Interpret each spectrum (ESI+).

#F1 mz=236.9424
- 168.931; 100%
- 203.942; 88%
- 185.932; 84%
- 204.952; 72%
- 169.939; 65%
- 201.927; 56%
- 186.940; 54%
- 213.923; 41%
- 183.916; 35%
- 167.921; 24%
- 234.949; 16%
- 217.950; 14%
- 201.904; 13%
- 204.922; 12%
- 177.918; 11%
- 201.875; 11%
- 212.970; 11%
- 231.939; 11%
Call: Likely inorganic or metal-containing ion. RT = 585 s

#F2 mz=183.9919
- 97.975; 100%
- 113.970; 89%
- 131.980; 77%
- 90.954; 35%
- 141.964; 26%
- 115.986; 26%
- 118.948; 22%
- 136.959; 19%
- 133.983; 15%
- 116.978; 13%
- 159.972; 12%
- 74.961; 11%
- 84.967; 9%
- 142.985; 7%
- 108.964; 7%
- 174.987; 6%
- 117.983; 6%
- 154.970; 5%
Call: Likely inorganic or metal-containing ion. RT = 586 s

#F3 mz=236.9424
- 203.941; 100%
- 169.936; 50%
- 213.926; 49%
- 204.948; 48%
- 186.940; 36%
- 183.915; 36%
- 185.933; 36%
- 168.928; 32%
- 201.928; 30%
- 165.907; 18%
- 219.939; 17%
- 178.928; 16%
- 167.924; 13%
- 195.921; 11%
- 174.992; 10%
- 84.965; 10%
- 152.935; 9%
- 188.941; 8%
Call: Likely inorganic or metal-containing ion. RT = 586 s

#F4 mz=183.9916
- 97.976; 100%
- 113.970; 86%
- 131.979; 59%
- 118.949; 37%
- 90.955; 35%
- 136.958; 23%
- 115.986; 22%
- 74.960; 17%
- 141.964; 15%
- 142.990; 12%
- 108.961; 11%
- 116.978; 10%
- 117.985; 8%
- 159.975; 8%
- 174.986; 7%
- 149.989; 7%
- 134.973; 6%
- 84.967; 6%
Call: Likely inorganic or metal-containing ion. RT = 587 s

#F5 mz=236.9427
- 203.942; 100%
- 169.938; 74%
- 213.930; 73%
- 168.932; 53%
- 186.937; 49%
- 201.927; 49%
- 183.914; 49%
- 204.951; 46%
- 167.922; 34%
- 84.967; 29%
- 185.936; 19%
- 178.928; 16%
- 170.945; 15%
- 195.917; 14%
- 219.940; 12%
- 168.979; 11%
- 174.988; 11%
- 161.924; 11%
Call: Likely inorganic or metal-containing ion. A better scan would help confirm this. RT = 588 s

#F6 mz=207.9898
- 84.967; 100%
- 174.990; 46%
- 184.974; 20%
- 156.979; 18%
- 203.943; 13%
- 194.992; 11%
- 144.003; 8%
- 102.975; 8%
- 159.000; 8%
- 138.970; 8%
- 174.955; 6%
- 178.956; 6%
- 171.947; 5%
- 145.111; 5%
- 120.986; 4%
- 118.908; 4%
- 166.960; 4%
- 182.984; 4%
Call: Likely inorganic or metal-containing ion. RT = 588 s

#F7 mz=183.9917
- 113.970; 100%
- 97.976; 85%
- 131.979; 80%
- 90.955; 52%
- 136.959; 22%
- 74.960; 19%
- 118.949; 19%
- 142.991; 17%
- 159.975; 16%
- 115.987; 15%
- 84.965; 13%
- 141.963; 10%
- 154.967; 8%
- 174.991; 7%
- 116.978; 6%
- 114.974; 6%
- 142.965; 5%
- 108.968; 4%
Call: Likely inorganic or metal-containing ion. RT = 589 s

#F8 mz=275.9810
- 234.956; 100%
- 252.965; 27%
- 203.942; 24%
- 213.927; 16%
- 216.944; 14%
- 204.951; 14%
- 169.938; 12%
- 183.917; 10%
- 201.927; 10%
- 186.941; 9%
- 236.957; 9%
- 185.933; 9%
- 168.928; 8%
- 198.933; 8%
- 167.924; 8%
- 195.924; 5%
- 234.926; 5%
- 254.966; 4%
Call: Likely inorganic or metal-containing ion. RT = 589 s

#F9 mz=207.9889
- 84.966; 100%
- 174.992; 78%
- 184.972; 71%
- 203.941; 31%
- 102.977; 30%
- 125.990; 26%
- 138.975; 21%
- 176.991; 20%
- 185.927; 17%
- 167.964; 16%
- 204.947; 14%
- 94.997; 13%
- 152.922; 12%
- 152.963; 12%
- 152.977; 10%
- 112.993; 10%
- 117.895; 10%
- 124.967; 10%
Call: Likely inorganic or metal-containing ion. A better scan would help confirm this. RT = 589 s

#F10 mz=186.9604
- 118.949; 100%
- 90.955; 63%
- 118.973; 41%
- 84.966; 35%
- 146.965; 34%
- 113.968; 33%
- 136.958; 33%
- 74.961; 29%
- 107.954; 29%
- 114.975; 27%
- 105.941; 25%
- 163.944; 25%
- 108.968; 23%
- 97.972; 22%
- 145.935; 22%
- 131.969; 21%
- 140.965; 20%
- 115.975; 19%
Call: Likely inorganic or metal-containing ion. A better scan would help confirm this. RT = 591 s

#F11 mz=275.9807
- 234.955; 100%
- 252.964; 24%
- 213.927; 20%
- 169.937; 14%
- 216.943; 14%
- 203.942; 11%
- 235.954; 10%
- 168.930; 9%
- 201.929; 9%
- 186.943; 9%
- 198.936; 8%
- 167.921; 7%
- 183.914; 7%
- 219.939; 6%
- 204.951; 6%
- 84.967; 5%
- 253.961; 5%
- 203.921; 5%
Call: Likely inorganic or metal-containing ion. A better scan would help confirm this. RT = 591 s

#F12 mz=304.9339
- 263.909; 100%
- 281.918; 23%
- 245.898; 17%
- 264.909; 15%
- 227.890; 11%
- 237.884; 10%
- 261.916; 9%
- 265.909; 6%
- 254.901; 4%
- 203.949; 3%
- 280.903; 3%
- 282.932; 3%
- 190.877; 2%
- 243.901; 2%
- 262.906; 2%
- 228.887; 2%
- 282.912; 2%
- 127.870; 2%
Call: Likely inorganic or metal-containing ion. RT = 592 s

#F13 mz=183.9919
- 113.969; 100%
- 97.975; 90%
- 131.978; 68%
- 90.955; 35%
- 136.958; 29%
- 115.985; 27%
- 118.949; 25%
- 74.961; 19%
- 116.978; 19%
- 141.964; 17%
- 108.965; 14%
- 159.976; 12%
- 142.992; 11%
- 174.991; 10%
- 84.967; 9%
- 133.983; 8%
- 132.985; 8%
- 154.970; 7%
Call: Likely inorganic or metal-containing ion. RT = 592 s

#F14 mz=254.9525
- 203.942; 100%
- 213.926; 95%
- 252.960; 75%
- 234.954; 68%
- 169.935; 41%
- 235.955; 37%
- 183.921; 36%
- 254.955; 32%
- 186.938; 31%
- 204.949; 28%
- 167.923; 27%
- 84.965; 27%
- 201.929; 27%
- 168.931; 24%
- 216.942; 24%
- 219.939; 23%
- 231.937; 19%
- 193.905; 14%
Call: Likely inorganic or metal-containing ion. RT = 593 s

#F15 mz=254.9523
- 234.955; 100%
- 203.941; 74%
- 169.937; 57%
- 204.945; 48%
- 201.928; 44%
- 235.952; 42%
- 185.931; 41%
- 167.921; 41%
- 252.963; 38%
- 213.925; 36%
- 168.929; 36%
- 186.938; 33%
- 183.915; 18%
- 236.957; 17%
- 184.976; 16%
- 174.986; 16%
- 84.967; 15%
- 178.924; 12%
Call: Likely inorganic or metal-containing ion. RT = 594 s

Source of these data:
Organism or sample type: Mus musculus
Instrument: impact
Preparation in this study: Tissue homogenized in 50% methanol (aqueous) then 3:1 dichloromethane:methanol (organic); UHPLC C8 column, water/acetonitrile with 0.1% formic acid; Bruker Maxis Impact HD QTOF, positive mode, data-dependent MS/MS.
Treatment: uninfected control
Time: 8 weeks post-infection
Extract: organic (dichloromethane:methanol 3:1)
Material: ear tissue, lesion-adjacent edge or matched edge
Project: Leishmania major ear infection Apr 2017
Keywords: cutaneous leishmaniasis, ear
